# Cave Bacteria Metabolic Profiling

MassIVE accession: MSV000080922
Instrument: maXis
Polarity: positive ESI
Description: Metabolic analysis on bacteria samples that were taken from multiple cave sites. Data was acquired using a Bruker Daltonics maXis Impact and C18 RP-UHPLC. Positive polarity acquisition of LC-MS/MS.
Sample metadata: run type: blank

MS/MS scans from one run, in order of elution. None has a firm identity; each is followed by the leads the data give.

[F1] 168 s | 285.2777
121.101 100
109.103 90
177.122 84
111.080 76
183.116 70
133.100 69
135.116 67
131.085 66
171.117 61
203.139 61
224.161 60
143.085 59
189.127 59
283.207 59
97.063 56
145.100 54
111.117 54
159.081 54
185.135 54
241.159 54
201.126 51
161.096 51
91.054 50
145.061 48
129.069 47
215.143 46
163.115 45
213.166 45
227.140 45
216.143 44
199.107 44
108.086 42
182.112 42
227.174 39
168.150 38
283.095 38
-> Best ion formula, uncertain: C18H37O2+.

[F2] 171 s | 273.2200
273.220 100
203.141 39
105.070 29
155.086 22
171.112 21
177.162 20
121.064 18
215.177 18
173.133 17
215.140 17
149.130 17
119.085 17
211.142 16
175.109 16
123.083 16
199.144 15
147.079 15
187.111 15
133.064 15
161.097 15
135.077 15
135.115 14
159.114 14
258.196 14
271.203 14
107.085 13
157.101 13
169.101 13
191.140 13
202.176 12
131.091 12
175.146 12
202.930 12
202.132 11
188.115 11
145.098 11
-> Best ion formula, uncertain: C19H29O+.

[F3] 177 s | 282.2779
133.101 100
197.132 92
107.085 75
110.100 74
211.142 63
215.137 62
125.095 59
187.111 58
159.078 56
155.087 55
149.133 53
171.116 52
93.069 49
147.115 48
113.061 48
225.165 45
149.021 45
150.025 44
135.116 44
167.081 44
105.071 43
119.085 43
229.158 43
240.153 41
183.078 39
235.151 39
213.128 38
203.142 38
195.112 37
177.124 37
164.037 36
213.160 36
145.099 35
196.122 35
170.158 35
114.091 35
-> Best ion formula, uncertain: C18H36NO+. This scan alone may not settle the call. Much of the strong signal is not assigned to this ion.

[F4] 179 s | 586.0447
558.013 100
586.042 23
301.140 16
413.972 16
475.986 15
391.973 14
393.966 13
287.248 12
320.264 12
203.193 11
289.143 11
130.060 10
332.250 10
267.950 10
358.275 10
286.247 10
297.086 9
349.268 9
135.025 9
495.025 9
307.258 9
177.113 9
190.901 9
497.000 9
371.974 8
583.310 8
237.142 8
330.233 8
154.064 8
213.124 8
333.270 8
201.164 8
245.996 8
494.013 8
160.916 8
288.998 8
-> Neutral losses: C2H4 to 558.013. Formula candidates: C15H23N3NaO16P2+, score 0.15.

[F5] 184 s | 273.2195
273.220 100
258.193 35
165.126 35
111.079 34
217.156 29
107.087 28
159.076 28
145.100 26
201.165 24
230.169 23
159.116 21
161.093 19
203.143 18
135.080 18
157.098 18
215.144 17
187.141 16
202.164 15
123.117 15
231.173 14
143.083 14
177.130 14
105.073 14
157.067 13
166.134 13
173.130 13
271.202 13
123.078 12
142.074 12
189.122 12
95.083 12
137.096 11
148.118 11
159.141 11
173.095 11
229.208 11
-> Best ion formula, uncertain: C19H29O+. Estimated probability 0.66.
Peak assignments: m/z 107.087 C8H11+ loss of C11H18O; m/z 111.079 C7H11O+ loss of C12H18; m/z 123.117 C9H15+ loss of C10H14O; m/z 135.080 C9H11O+ loss of C10H18; m/z 137.096 C9H13O+ loss of C10H16; m/z 145.100 C11H13+ loss of C8H16O; m/z 159.116 C12H15+ loss of C7H14O; m/z 165.126 C11H17O+ loss of C8H12; m/z 173.095 C12H13O+ loss of C7H16; m/z 201.165 C15H21+ loss of C4H8O; m/z 203.143 C14H19O+ loss of C5H10; m/z 215.144 C15H19O+ loss of C4H10; m/z 217.156 C15H21O+ loss of C4H8; m/z 231.173 C16H23O+ loss of C3H6; m/z 273.220 precursor

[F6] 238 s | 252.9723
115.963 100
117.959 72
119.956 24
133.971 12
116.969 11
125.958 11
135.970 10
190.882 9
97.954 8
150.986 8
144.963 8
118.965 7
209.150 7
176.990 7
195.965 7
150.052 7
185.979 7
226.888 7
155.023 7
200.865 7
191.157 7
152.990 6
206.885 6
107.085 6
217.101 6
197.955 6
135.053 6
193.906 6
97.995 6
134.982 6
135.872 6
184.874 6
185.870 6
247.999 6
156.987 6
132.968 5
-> Reads as inorganic or metal-containing ion. This scan alone may not settle the call. Estimated probability 0.78.

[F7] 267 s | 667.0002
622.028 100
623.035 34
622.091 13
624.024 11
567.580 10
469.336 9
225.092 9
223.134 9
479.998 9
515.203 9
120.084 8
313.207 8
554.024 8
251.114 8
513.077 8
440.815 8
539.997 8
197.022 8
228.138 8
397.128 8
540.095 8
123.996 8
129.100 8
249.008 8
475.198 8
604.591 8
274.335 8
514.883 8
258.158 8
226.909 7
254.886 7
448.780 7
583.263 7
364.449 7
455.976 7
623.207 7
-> Unassigned.

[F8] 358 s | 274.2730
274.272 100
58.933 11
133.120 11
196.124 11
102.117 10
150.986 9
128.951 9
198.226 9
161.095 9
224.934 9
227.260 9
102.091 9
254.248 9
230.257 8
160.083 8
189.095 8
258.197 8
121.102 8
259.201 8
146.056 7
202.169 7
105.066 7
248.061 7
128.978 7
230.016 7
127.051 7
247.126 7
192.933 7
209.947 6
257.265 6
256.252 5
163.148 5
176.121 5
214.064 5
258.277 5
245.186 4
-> Best ion formula, uncertain: C16H36NO2+. This scan alone may not settle the call.

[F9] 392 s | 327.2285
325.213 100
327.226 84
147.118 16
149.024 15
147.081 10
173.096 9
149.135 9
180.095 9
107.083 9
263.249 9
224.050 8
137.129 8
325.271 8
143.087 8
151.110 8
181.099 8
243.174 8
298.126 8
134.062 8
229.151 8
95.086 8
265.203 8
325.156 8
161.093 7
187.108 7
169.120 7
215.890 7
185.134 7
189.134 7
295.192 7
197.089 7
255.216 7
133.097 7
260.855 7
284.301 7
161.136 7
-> Fragments with one fitting formula: 95.086 C7H11+. Formula candidates: C17H31N2O4+, score 0.41.

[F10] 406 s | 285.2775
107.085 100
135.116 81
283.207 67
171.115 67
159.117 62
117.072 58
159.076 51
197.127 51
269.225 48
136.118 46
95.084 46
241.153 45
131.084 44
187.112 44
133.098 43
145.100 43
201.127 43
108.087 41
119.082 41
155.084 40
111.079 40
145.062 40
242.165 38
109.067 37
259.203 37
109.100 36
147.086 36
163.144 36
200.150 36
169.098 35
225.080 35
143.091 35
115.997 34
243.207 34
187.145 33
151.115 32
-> Best ion formula, uncertain: C18H37O2+. This scan alone may not settle the call. Much of the strong signal is not assigned to this ion.

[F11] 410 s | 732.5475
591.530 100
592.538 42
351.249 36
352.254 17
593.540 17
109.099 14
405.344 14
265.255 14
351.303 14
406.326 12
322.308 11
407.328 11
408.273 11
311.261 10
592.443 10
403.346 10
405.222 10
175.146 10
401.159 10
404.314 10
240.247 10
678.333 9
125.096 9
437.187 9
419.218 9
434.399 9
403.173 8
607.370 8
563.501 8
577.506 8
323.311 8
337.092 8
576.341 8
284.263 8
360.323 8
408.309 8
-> Probably PE 35:1, C40H78NO8P, as [M+H]+. Estimated probability 0.75.
Peak assignments: m/z 125.096 C8H13O+; m/z 175.146 C13H19+; m/z 265.255 C18H33O+; m/z 322.308 C21H40NO+; m/z 407.328 C22H48O4P+; m/z 408.309 C24H42NO4+; m/z 419.218 C20H36O7P+; m/z 434.399 C28H52NO2+; m/z 592.538 C34H75NO4P+ loss of C6H4O4

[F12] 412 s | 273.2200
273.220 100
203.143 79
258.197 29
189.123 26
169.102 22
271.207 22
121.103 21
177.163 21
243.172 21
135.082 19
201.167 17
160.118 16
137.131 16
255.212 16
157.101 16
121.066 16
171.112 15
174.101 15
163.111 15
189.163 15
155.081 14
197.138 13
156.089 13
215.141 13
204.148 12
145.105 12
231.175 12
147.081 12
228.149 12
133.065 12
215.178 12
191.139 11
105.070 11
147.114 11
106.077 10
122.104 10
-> Best ion formula, uncertain: C19H29O+. Estimated probability 0.80.
Peak assignments: m/z 105.070 C8H9+ loss of C11H20O; m/z 121.066 C8H9O+ loss of C11H20; m/z 121.103 C9H13+ loss of C10H16O; m/z 133.065 C9H9O+ loss of C10H20; m/z 135.082 C9H11O+ loss of C10H18; m/z 137.131 C10H17+ loss of C9H12O; m/z 147.081 C10H11O+ loss of C9H18; m/z 157.101 C12H13+ loss of C7H16O; m/z 163.111 C11H15O+ loss of C8H14; m/z 177.163 C13H21+ loss of C6H8O; m/z 189.163 C14H21+ loss of C5H8O; m/z 203.143 C14H19O+ loss of C5H10; m/z 215.141 C15H19O+ loss of C4H10; m/z 215.178 C16H23+ loss of C3H6O; m/z 231.175 C16H23O+ loss of C3H6; m/z 255.212 C19H27+ loss of H2O; m/z 273.220 precursor

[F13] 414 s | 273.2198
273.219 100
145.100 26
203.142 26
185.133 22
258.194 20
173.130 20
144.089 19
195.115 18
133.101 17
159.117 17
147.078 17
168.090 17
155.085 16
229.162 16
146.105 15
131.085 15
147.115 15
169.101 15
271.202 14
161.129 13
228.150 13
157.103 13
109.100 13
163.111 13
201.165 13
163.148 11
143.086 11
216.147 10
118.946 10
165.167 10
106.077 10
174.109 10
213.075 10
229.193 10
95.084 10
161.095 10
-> Best ion formula, uncertain: C19H29O+.

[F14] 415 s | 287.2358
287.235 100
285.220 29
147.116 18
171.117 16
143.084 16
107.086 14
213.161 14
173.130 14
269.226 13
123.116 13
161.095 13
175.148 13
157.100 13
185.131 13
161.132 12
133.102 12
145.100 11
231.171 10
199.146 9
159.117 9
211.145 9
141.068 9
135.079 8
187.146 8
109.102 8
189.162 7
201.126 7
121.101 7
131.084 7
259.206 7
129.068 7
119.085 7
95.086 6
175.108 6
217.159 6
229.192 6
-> The ion is C20H31O+. Estimated probability 1.00.
Peak assignments: m/z 95.086 C7H11+ loss of C13H20O; m/z 107.086 C8H11+ loss of C12H20O; m/z 109.102 C8H13+ loss of C12H18O; m/z 119.085 C9H11+ loss of C11H20O; m/z 121.101 C9H13+ loss of C11H18O; m/z 123.116 C9H15+ loss of C11H16O; m/z 131.084 C10H11+ loss of C10H20O; m/z 133.102 C10H13+ loss of C10H18O; m/z 135.079 C9H11O+ loss of C11H20; m/z 145.100 C11H13+ loss of C9H18O; m/z 147.116 C11H15+ loss of C9H16O; m/z 157.100 C12H13+ loss of C8H18O; m/z 159.117 C12H15+ loss of C8H16O; m/z 161.095 C11H13O+ loss of C9H18; m/z 161.132 C12H17+ loss of C8H14O; m/z 171.117 C13H15+ loss of C7H16O; m/z 175.148 C13H19+ loss of C7H12O; m/z 185.131 C14H17+ loss of C6H14O; m/z 189.162 C14H21+ loss of C6H10O; m/z 199.146 C15H19+ loss of C5H12O; m/z 201.126 C14H17O+ loss of C6H14; m/z 213.161 C16H21+ loss of C4H10O; m/z 217.159 C15H21O+ loss of C5H10; m/z 259.206 C18H27O+ loss of C2H4; m/z 269.226 C20H29+ loss of H2O; m/z 287.235 precursor

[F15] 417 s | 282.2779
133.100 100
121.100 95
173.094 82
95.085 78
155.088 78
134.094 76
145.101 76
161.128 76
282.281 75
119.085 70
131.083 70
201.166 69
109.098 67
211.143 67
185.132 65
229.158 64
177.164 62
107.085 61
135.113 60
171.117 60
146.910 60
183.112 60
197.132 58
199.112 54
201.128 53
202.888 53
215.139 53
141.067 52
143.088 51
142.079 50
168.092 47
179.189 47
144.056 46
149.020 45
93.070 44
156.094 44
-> Best ion formula, uncertain: C18H36NO+. This scan alone may not settle the call. Much of the strong signal is not assigned to this ion.

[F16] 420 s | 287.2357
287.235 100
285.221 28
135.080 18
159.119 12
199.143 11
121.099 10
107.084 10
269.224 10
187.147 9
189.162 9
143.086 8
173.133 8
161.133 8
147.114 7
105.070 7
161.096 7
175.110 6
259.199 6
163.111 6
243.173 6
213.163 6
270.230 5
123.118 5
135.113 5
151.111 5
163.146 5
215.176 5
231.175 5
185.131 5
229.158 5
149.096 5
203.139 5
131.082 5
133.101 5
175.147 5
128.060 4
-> The ion is C20H31O+. Estimated probability 0.99.
Peak assignments: m/z 105.070 C8H9+ loss of C12H22O; m/z 107.084 C8H11+ loss of C12H20O; m/z 123.118 C9H15+ loss of C11H16O; m/z 133.101 C10H13+ loss of C10H18O; m/z 135.080 C9H11O+ loss of C11H20; m/z 143.086 C11H11+ loss of C9H20O; m/z 149.096 C10H13O+ loss of C10H18; m/z 151.111 C10H15O+ loss of C10H16; m/z 159.119 C12H15+ loss of C8H16O; m/z 161.096 C11H13O+ loss of C9H18; m/z 161.133 C12H17+ loss of C8H14O; m/z 163.111 C11H15O+ loss of C9H16; m/z 173.133 C13H17+ loss of C7H14O; m/z 175.110 C12H15O+ loss of C8H16; m/z 175.147 C13H19+ loss of C7H12O; m/z 185.131 C14H17+ loss of C6H14O; m/z 187.147 C14H19+ loss of C6H12O; m/z 189.162 C14H21+ loss of C6H10O; m/z 213.163 C16H21+ loss of C4H10O; m/z 229.158 C16H21O+ loss of C4H10; m/z 231.175 C16H23O+ loss of C4H8; m/z 243.173 C17H23O+ loss of C3H8; m/z 269.224 C20H29+ loss of H2O; m/z 287.235 precursor
